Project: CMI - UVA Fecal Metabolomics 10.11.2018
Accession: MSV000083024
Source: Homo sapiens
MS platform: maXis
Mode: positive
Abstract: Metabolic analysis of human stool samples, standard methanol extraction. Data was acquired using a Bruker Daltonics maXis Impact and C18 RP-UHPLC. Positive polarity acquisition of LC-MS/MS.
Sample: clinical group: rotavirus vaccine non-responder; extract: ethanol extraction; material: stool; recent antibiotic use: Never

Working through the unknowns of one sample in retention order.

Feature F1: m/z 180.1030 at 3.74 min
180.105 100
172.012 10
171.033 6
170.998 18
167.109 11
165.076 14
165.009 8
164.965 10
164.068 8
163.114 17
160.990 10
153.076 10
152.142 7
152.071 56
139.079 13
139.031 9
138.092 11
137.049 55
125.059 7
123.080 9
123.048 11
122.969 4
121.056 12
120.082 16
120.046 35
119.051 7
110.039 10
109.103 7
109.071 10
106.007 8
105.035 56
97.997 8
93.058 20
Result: Neutral losses: C2H4 to 152.071, C2H2O to 138.092, C2H4O2 to 120.082. Tentative formulas, best first: C10H14NO2+ (score 0.60, explains 40%). Top candidate: [M+H]+ of C10H13NO2. If C10H14NO2+: fragment formulas: 152.071 C8H10NO2+, 138.092 C8H12NO+, 120.082 C8H10N+, 105.035 C7H5O+.

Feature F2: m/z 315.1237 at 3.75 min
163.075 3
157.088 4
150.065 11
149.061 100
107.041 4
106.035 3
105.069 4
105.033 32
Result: [M+H]+ of C18H18O5, probably Diethylene glycol dibenzoate, O=C(OCCOCCOC(=O)c1ccccc1)c1ccccc1. This scan alone may not settle the call. Estimated probability 0.87.
Fragment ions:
- 105.033 = C7H5O+ benzoyl
- 149.061 = C9H9O2+ (*CCOC(=O)c1ccccc1)
Candidates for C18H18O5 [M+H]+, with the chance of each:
- 87% Diethylene glycol dibenzoate, O=C(OCCOCCOC(=O)c1ccccc1)c1ccccc1
- 13% none of these

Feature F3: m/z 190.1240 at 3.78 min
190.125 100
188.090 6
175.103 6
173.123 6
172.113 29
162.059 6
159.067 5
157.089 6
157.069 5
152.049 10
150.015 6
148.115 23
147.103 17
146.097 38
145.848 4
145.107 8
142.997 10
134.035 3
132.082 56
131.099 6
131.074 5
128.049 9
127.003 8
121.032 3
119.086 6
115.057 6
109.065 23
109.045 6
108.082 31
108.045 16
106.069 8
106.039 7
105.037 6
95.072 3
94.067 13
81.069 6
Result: Ion C12H16NO+, likely [M+H]+ of C12H15NO; structure open. Estimated probability 0.80.
Fragment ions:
- 108.045 = C6H6NO+ (C6H10 lost)
- 108.082 = C7H10N+ (C5H6O lost)
- 109.065 = C7H9O+ (C5H7N lost)
- 119.086 = C9H11+ (C3H5NO lost)
- 132.082 = C9H10N+ (C3H6O lost)
- 146.097 = C10H12N+ (C2H4O lost)
- 157.089 = C11H11N+•
- 172.113 = C12H14N+ (H2O lost)
- 190.125 = C12H16NO+ precursor

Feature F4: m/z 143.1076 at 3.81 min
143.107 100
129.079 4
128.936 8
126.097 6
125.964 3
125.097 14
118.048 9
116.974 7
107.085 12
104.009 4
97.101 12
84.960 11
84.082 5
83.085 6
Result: Neutral losses: H2O to 125.097, CH2O2 to 97.101. Low-mass fragments fit 97.101 C7H13+, 84.082 C5H10N+.

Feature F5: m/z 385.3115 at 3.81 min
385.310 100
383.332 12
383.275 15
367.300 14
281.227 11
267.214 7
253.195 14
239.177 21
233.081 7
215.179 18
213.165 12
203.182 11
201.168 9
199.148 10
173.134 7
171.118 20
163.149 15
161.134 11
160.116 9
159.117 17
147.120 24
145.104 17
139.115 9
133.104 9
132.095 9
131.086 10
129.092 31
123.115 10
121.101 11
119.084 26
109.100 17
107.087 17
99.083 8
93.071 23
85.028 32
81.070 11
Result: Ion formula probably C26H41O2+. This scan alone may not settle the call.

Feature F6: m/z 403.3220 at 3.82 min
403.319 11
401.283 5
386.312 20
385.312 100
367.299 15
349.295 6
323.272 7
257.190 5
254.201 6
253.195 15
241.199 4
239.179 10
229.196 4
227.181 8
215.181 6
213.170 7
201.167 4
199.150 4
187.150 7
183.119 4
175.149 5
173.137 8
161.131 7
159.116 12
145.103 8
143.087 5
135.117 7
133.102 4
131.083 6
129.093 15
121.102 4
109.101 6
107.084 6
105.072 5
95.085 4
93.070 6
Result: The ion is C26H43O3+. This scan alone may not settle the call. Estimated probability 0.96.
Fragment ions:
- 93.070 = C7H9+
- 109.101 = C8H13+
- 121.102 = C9H13+
- 133.102 = C10H13+
- 135.117 = C10H15+
- 143.087 = C11H11+
- 175.149 = C13H19+
- 183.119 = C14H15+
- 187.150 = C14H19+
- 199.150 = C15H19+
- 215.181 = C16H23+
- 227.181 = C17H23+
- 385.312 = C26H41O2+ (H2O lost)
- 403.319 = C26H43O3+ precursor

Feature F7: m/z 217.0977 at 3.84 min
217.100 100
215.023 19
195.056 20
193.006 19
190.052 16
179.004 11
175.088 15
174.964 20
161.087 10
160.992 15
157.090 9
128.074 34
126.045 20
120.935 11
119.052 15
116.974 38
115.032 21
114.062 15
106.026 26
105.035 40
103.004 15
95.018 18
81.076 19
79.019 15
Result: Ion formula probably C12H13N2O2+. This scan alone may not settle the call. Some main peaks are unassigned, so the spectrum may be mixed.

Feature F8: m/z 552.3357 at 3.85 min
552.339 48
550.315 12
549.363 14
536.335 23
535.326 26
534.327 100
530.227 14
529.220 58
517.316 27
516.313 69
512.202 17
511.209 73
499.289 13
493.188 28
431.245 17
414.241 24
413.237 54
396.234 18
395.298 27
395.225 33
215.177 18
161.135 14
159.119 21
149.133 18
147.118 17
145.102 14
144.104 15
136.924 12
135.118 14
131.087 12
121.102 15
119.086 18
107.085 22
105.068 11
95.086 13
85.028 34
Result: Ion formula probably C30H50NO6S+. This scan alone may not settle the call.
